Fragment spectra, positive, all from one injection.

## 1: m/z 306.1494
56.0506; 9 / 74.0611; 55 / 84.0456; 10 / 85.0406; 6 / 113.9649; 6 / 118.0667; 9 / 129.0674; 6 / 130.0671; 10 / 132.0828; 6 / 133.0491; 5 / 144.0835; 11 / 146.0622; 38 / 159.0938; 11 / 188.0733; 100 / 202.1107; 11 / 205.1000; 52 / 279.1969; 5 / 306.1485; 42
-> C12H24N3O4S+; most likely C12H23N3O4S as [M+H]+. No structure assigned. A better scan would help confirm this. Confidence 0.73. tR 3.5 min.
Ranked candidates for C12H23N3O4S [M+H]+: Val-Gly-Met, CSCCC(NC(=O)CNC(=O)C(N)C(C)C)C(=O)O: 17%; Gly-Val-Met, CSCCC(NC(=O)C(NC(=O)CN)C(C)C)C(=O)O: 7%; not listed: 76%
Peak assignments: m/z 56.0506 C3H6N+; m/z 74.0611 C3H8NO+; m/z 85.0406 C3H5N2O+; m/z 113.9649 C3NO2S+; m/z 133.0491 C5H9O4+; m/z 144.0835 C7H14NS+; m/z 188.0733 C8H14NO2S+; m/z 202.1107 C12H14N2O+•; m/z 205.1000 C8H17N2O2S+; m/z 306.1485 precursor

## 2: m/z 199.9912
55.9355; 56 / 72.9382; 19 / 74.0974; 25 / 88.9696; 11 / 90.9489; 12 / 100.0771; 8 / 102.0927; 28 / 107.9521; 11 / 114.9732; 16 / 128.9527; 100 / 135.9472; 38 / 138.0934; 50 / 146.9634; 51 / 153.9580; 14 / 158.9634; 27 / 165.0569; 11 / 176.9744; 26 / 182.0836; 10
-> Reads as inorganic or metal-containing ion. Confidence 0.80. tR 3.6 min.

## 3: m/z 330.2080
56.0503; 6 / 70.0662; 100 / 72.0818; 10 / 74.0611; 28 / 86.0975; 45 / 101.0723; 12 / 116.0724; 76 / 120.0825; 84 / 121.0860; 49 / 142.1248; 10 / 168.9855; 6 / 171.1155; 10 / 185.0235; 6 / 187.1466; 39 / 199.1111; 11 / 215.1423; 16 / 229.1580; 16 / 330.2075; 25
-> Tentative composition C20H28NO3+. Confidence 0.73. tR 3.6 min.
Peak assignments: m/z 56.0503 C3H6N+; m/z 70.0662 C4H8N+; m/z 72.0818 C4H10N+; m/z 74.0611 C3H8NO+; m/z 86.0975 C5H12N+; m/z 121.0860 C5H13O3+; m/z 199.1111 C14H15O+; m/z 215.1423 C15H19O+; m/z 229.1580 C16H21O+; m/z 330.2075 precursor

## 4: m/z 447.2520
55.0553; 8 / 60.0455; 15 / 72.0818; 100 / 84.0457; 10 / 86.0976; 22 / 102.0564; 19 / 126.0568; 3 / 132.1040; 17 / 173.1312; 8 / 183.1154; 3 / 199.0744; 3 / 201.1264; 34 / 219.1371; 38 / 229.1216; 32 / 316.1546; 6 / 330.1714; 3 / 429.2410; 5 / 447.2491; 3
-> Small ions: 86.0976 C5H12N+, 72.0818 C4H10N+, 60.0455 C2H6NO+, 55.0553 C4H7+. tR 3.6 min.

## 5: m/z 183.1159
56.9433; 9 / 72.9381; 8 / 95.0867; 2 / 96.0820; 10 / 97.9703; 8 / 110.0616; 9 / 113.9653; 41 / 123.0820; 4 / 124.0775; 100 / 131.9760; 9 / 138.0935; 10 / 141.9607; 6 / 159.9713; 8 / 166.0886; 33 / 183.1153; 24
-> Neutral losses: NH3 to 166.0886. Small ions: 96.0820 C6H10N+. tR 3.6 min.

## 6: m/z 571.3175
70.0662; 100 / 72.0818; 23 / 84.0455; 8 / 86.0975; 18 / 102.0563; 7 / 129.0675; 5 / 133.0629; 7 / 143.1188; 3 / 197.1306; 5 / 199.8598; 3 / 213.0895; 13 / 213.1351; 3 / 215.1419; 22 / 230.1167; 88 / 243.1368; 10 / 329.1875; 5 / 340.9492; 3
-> Small ions: 86.0975 C5H12N+, 84.0455 C4H6NO+, 72.0818 C4H10N+, 70.0662 C4H8N+. tR 3.6 min.

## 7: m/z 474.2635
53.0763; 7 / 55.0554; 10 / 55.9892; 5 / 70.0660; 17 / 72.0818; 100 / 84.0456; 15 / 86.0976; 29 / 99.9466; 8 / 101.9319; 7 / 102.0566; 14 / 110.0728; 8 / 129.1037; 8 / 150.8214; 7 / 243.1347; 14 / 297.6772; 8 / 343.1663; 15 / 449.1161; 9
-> Tentative formulas, best first: C23H41NO7P+ 0.27. Small ions: 86.0976 C5H12N+, 84.0456 C4H6NO+, 72.0818 C4H10N+, 70.0660 C4H8N+, 55.0554 C4H7+. tR 3.6 min.

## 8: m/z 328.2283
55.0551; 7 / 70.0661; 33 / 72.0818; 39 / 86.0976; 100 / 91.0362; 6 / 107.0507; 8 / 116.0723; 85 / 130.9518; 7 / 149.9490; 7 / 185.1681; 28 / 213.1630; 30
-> Small ions: 86.0976 C5H12N+, 72.0818 C4H10N+, 70.0661 C4H8N+, 55.0551 C4H7+. tR 3.6 min.

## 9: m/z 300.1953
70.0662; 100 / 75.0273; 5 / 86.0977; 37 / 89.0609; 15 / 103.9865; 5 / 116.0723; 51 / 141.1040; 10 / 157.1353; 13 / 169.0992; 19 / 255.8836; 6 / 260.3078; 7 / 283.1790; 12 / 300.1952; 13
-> Small ions: 89.0609 C4H9O2+, 86.0977 C5H12N+, 70.0662 C4H8N+. tR 3.6 min.

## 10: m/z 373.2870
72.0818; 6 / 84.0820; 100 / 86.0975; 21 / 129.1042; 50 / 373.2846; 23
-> C23H37N2O2+; most likely C23H36N2O2 as [M+H]+. No structure assigned. Confidence 0.70. tR 3.7 min.
Peak assignments: m/z 72.0818 C4H10N+; m/z 84.0820 C5H10N+; m/z 86.0975 C5H12N+; m/z 373.2846 precursor

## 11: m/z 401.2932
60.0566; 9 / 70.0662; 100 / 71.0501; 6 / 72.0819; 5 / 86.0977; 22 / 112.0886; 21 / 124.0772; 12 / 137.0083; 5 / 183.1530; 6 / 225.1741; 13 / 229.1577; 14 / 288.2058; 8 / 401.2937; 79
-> Small ions: 86.0977 C5H12N+, 72.0819 C4H10N+, 71.0501 C4H7O+, 70.0662 C4H8N+. tR 3.7 min.

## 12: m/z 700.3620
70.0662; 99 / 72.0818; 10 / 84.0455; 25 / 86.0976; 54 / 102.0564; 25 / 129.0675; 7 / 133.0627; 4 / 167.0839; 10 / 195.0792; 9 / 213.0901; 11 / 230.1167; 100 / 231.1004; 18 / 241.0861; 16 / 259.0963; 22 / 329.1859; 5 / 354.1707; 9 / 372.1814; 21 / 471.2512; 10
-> Small ions: 86.0976 C5H12N+, 84.0455 C4H6NO+, 72.0818 C4H10N+, 70.0662 C4H8N+. tR 3.7 min.

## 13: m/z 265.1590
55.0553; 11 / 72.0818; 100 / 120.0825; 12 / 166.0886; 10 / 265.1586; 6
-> Tentative composition C11H25N2O3S+. Confidence 0.57. tR 3.7 min.
Peak assignments: m/z 55.0553 C4H7+; m/z 72.0818 C4H10N+; m/z 166.0886 C6H16NO2S+ loss of C5H9NO; m/z 265.1586 precursor

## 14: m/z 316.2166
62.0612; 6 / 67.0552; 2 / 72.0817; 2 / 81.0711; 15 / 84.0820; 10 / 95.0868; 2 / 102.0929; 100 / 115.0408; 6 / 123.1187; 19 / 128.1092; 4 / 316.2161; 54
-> Small ions: 84.0820 C5H10N+, 81.0711 C6H9+, 62.0612 C2H8NO+. tR 3.7 min.

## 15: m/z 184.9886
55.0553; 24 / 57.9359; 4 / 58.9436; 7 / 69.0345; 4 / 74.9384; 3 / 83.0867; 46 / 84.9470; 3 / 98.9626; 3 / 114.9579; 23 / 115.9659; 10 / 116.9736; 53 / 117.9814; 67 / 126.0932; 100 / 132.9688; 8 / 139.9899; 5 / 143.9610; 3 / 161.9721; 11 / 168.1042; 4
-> Reads as inorganic or metal-containing ion. Confidence 0.80. tR 3.7 min.

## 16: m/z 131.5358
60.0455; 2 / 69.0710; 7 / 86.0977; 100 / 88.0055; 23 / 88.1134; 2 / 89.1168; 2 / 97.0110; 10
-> No annotation. tR 3.7 min.

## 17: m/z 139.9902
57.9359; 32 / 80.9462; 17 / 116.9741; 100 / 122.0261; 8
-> Reads as inorganic or metal-containing ion. A better scan would help confirm this. Confidence 0.75. tR 3.7 min.

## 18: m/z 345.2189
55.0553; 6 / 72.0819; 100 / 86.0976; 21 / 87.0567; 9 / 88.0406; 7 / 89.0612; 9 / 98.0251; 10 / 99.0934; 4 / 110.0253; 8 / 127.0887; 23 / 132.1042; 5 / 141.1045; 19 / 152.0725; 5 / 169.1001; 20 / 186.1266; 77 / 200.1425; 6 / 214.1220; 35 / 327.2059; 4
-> C20H29N2O3+; most likely C20H28N2O3 as [M+H]+. No structure assigned. A better scan would help confirm this. Confidence 0.76. tR 3.7 min.
Peak assignments: m/z 55.0553 C4H7+; m/z 72.0819 C4H10N+; m/z 86.0976 C5H12N+; m/z 169.1001 C13H13+; m/z 186.1266 C13H16N+; m/z 200.1425 C14H18N+; m/z 214.1220 C14H16NO+; m/z 327.2059 C20H27N2O2+ loss of H2O

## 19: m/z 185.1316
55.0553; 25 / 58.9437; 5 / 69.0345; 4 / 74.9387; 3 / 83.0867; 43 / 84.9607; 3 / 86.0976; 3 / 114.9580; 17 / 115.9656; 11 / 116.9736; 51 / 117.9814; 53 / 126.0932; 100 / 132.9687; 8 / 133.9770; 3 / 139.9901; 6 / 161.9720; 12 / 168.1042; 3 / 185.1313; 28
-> Small ions: 83.0867 C6H11+, 55.0553 C4H7+. tR 3.7 min.

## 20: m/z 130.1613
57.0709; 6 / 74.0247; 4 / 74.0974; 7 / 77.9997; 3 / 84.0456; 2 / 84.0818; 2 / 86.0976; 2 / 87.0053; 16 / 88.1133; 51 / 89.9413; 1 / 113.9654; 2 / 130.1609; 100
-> Neutral losses: C3H6 to 88.1133, C4H8 to 74.0974. Small ions: 88.1133 C5H14N+, 74.0974 C4H12N+, 57.0709 C4H9+. tR 3.8 min.

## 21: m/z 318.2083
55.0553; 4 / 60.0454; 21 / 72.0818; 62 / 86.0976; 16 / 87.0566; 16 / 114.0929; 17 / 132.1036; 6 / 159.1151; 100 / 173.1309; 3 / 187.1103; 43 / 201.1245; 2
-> Small ions: 86.0976 C5H12N+, 72.0818 C4H10N+, 60.0454 C2H6NO+. tR 3.8 min.

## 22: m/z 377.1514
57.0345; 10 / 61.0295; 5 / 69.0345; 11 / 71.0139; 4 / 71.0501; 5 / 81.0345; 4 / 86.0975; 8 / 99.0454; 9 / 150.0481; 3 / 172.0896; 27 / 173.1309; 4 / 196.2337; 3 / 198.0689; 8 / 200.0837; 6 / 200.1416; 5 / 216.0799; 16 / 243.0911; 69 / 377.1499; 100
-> Tentative formulas, best first: C22H21N2O4+ 0.13. Small ions: 86.0975 C5H12N+, 81.0345 C5H5O+, 71.0501 C4H7O+, 71.0139 C3H3O2+, 69.0345 C4H5O+, 61.0295 C2H5O2+, 57.0345 C3H5O+. tR 3.8 min.

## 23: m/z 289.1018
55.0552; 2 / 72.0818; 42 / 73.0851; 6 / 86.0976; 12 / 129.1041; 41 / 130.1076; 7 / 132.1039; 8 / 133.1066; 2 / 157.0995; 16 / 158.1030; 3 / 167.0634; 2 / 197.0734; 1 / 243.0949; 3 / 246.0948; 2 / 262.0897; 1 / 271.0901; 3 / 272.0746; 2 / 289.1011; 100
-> Small ions: 86.0976 C5H12N+, 72.0818 C4H10N+, 55.0552 C4H7+. tR 3.8 min.

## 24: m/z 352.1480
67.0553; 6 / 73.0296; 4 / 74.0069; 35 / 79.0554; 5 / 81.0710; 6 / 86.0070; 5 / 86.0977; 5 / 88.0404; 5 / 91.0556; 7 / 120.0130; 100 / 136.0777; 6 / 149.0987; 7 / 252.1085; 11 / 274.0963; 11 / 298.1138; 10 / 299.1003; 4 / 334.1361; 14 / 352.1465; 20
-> Tentative composition C17H20F2N3O3+. A better scan would help confirm this. Confidence 0.73. tR 3.8 min.
Peak assignments: m/z 67.0553 C5H7+; m/z 81.0710 C6H9+; m/z 88.0404 C3H6NO2+; m/z 91.0556 C4H8FO+; m/z 136.0777 C5H11FNO2+; m/z 252.1085 C13H14F2N2O+•; m/z 298.1138 C17H14F2N3+ loss of 3 H2O; m/z 334.1361 C17H18F2N3O2+ loss of H2O; m/z 352.1465 precursor

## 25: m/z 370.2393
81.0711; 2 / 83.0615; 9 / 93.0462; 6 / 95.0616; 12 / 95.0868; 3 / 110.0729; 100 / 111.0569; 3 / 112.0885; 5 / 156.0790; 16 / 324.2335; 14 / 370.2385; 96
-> Neutral losses: CH2O2 to 324.2335. Small ions: 83.0615 C4H7N2+. tR 3.8 min.

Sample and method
Source: Mus musculus
Acquired on: Q Exactive
Project: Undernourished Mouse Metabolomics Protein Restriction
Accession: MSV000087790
